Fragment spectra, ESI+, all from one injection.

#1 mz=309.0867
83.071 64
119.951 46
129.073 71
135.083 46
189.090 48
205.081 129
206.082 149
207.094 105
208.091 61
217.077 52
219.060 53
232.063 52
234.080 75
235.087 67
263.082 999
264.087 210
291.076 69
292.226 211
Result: Ion C17H13N2O4+, likely [M+H]+ of C17H12N2O4; structure open. A better scan would help confirm this. Observed at 4.1 min.
Peak assignments: 235.087 C15H11N2O+ (C2H2O3 lost); 263.082 C16H11N2O2+ (CH2O2 lost); 291.076 C17H11N2O3+ (H2O lost)
Ranked candidates for C17H12N2O4 [M+H]+: Flazin, O=C(O)c1cc2c([nH]c3ccccc32)c(-c2ccc(CO)o2)n1: 38%; Chaetominedione, O=c1[nH]c(O)c2cc3ccccc3nc2c1-c1ccc(CO)o1: 7%; not listed: 55%

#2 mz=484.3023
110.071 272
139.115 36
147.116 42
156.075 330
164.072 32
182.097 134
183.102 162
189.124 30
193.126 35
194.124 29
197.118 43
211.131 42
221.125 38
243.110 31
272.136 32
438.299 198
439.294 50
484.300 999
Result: Low-mass fragments fit 147.116 C11H15+, 110.071 C5H8N3+. Possible markers: 110.071 (histidine immonium). Observed at 3.9 min.

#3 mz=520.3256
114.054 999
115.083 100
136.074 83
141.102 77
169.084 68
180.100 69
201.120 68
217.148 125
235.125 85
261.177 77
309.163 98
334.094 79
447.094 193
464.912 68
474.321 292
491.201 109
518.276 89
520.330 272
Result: Neutral losses: CH2O2 to 474.321. Low-mass fragments fit 141.102 C7H13N2O+. Observed at 3.9 min.

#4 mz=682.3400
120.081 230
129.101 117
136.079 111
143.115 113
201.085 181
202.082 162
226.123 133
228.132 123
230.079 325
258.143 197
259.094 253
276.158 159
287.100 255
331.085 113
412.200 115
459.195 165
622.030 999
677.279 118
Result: Low-mass fragments fit 120.081 C8H10N+. Possible markers: 120.081 (phenylalanine immonium). Observed at 4.4 min.

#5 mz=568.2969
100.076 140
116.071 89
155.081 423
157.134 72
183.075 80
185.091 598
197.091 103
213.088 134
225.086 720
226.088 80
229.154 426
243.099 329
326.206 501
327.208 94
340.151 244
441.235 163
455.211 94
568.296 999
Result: Low-mass fragments fit 157.134 C8H17N2O+, 155.081 C7H11N2O2+, 116.071 C5H10NO2+, 100.076 C5H10NO+. Observed at 2.8 min.

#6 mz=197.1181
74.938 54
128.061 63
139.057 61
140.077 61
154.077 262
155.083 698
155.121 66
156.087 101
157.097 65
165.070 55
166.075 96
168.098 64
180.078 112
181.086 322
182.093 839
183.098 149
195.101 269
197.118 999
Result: Neutral losses: CH5N to 166.075. Observed at 4.6 min.

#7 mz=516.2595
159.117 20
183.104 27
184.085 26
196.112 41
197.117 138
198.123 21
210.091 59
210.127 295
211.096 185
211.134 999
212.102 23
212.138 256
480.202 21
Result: Best ion formula, uncertain: C28H38NO8+. A better scan would help confirm this. Observed at 4.3 min.

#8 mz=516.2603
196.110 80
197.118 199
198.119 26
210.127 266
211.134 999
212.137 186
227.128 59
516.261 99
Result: Best ion formula, uncertain: C28H38NO8+. A better scan would help confirm this. Observed at 4.3 min.

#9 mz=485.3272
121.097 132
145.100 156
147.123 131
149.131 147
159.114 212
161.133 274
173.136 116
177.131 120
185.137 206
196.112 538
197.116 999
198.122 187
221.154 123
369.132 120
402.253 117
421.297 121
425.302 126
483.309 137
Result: The ion is C30H45O5+. A better scan would help confirm this. Observed at 4.9 min.

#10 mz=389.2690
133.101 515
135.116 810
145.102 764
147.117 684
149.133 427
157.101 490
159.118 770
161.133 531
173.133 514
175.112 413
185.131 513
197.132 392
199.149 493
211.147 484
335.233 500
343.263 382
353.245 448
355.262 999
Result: The ion is C24H37O4+. Class: Steroids and steroid derivatives. Observed at 5.0 min.
Peak assignments: 133.101 C10H13+; 135.116 C10H15+; 145.102 C11H13+; 147.117 C11H15+; 157.101 C12H13+; 159.118 C12H15+; 161.133 C12H17+; 173.133 C13H17+; 175.112 C12H15O+; 185.131 C14H17+; 197.132 C15H17+; 211.147 C16H19+; 343.263 C23H35O2+ (CH2O2 lost)

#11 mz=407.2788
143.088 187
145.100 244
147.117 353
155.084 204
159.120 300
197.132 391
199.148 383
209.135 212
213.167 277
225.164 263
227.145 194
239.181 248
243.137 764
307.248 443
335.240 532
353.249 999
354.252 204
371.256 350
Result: The ion is C24H39O5+. A better scan would help confirm this. Observed at 4.9 min.

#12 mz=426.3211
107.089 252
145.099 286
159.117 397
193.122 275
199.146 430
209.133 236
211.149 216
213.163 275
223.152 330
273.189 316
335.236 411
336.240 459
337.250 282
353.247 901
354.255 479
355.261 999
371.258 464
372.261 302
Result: [M+NH4]+ of C24H40O5; probably cholic acid, CC(CCC(=O)O)C1CCC2C3C(O)CC4CC(O)CCC4(C)C3CC(O)C12C or a near isomer. Observed at 4.9 min.

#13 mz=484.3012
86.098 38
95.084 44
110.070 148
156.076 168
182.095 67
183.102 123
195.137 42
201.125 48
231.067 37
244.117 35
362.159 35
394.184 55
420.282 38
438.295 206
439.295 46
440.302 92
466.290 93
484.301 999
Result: Neutral losses: H2O to 466.290, CH2O2 to 438.295. Low-mass fragments fit 156.076 C6H10N3O2+. Observed at 3.8 min.

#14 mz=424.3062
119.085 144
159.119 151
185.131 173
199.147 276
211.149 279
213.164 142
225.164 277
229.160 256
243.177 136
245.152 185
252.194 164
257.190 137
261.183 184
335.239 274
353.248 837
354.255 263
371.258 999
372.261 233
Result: [M+NH4]+ of C24H38O5; a weak lead is 7-Ketodeoxycholic acid, CC(CCC(=O)O)C1CCC2C3C(=O)CC4CC(O)CCC4(C)C3CC(O)C12C or something close to it. Class: Steroids and steroid derivatives. Observed at 4.9 min.
Peak assignments: 119.085 C9H11+; 199.147 C15H19+; 213.164 C16H21+; 225.164 C17H21+; 353.248 C24H33O2+ (H9NO3 lost); 354.255 C24H34O2+•; 371.258 C24H35O3+ (2 H2O + NH3 lost)
Ranked candidates for C24H38O5 [M+NH4]+: 3-alpha-7-beta-12-keto, CC(CCC(=O)O)C1CCC2C3C(O)CC4CC(O)CCC4(C)C3CC(=O)C12C: 28%; 7-Ketodeoxycholic acid, CC(CCC(=O)O)C1CCC2C3C(=O)CC4CC(O)CCC4(C)C3CC(O)C12C: 10%; 3-Dehydrocholic acid, CC(CCC(=O)O)C1CCC2C3C(O)CC4CC(=O)CCC4(C)C3CC(O)C12C: 6%; not listed: 56%

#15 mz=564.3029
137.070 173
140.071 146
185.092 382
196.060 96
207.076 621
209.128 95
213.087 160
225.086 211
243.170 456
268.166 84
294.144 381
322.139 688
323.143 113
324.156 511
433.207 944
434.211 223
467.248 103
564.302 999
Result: Ion C27H42N5O8+, likely [M+H]+ of C27H41N5O8; structure open. Observed at 3.5 min.
Peak assignments: 137.070 C7H9N2O+; 140.071 C7H10NO2+; 185.092 C8H13N2O3+; 196.060 C9H10NO4+; 207.076 C10H11N2O3+; 209.128 C11H17N2O2+; 213.087 C9H13N2O4+; 225.086 C10H13N2O4+; 243.170 C12H23N2O3+; 294.144 C14H20N3O4+; 322.139 C15H20N3O5+; 324.156 C15H22N3O5+; 433.207 C21H29N4O6+; 467.248 C22H35N4O7+ (C5H7NO lost); 564.302 C27H42N5O8+ precursor
Ranked candidates for C27H41N5O8 [M+H]+: CCC(C)C1NC(=O)C2CCCCN2C(=O)C2CCCN2C(=O)CC(C(=O)O)NC(=O)C2CC(CCN2)OC1=O: 47%; not listed: 53%

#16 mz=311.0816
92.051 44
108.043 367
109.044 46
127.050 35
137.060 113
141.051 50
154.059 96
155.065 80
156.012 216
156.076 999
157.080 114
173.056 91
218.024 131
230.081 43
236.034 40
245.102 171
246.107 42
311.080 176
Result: Likely Sulfadimethoxine, COc1cc(NS(=O)(=O)c2ccc(N)cc2)nc(OC)n1 (C12H14N4O4S, [M+H]+). Class: Benzene and substituted derivatives. Observed at 3.8 min.
Peak assignments: 108.043 C6H6NO+; 137.060 C8H9O2+; 156.076 C6H10N3O2+ (piece *Nc1cc(OC)nc(OC)n1); 173.056 C6H9N2O4+; 218.024 C9H6N4OS+•; 311.080 C12H15N4O4S+ precursor
Ranked candidates for C12H14N4O4S [M+H]+: Sulfadimethoxine, COc1cc(NS(=O)(=O)c2ccc(N)cc2)nc(OC)n1: 77%; sulphamoprine, COc1cc(OC)nc(NS(=O)(=O)c2ccc(N)cc2)n1: 9%; Sulfadoxine, COc1ncnc(NS(=O)(=O)c2ccc(N)cc2)c1OC: 5%; not listed: 9%

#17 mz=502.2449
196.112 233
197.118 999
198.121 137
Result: Best ion formula, uncertain: C27H36NO8+. A better scan would help confirm this. Observed at 4.0 min.

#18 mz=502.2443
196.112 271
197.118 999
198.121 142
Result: Best ion formula, uncertain: C27H36NO8+. A better scan would help confirm this. Observed at 4.1 min.

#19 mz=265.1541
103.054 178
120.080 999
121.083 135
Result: [M+H]+ of C14H20N2O3; probably Phenylalanylvaline, CC(C)C(NC(=O)C(N)Cc1ccccc1)C(=O)O or a near isomer. Class: Carboxylic acids and derivatives. Observed at 3.2 min.
Peak assignments: 103.054 C8H7+; 120.080 C8H10N+
Ranked candidates for C14H20N2O3 [M+H]+: Phenylalanylvaline, CC(C)C(NC(=O)C(N)Cc1ccccc1)C(=O)O: 50%; not listed: 50%

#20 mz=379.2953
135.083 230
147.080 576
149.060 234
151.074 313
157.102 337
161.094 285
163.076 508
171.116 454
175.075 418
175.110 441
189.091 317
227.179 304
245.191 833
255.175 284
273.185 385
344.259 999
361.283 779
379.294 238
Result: Best ion formula, uncertain: C22H39N2O3+. Observed at 4.8 min.
Peak assignments: 147.080 C10H11O+; 149.060 C9H9O2+; 157.102 C12H13+; 171.116 C13H15+; 175.075 C11H11O2+; 175.110 C12H15O+; 189.091 C12H13O2+; 245.191 C17H25O+; 344.259 C22H34NO2+ (H2O + NH3 lost); 361.283 C22H37N2O2+ (H2O lost); 379.294 C22H39N2O3+ precursor

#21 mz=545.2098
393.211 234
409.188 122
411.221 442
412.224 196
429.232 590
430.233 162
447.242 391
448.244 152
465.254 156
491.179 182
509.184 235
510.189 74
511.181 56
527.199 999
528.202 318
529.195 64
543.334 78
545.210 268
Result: Neutral losses: H2O to 527.199, SO3 to 465.254. Observed at 4.7 min.

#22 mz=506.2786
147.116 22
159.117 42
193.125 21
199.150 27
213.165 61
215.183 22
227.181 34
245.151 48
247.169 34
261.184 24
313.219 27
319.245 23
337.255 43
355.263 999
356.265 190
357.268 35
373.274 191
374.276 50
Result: The ion is C24H44NO8S+. A better scan would help confirm this. Observed at 4.6 min.

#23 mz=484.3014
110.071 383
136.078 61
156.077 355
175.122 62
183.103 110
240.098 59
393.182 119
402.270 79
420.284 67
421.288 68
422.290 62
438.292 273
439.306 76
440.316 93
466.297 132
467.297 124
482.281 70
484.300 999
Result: Neutral losses: CH2O2 + H2O to 420.284. Low-mass fragments fit 156.077 C6H10N3O2+, 110.071 C5H8N3+. Possible markers: 110.071 (histidine immonium). Observed at 3.8 min.

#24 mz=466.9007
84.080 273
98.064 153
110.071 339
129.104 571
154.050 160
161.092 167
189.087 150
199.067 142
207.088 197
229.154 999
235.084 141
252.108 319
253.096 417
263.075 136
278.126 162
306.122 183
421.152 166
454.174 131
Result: Low-mass fragments fit 161.092 C6H13N2O3+, 154.050 C7H8NO3+, 110.071 C5H8N3+, 84.080 C5H10N+. Possible markers: 110.071 (histidine immonium), 84.080 (lysine or pipecolate immonium). Observed at 2.7 min.

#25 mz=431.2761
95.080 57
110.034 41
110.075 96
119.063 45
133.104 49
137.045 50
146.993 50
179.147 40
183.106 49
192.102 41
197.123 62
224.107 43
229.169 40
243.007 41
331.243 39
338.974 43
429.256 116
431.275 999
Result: Best ion formula, uncertain: C24H40NaO5+. A better scan would help confirm this. Observed at 5.0 min.

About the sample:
Sample origin: Mus musculus
Acquired on: impact
Method: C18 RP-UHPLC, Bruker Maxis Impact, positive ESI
Material: caecum tissue
Extract: methanol-water (1:1)
Health: healthy
Project: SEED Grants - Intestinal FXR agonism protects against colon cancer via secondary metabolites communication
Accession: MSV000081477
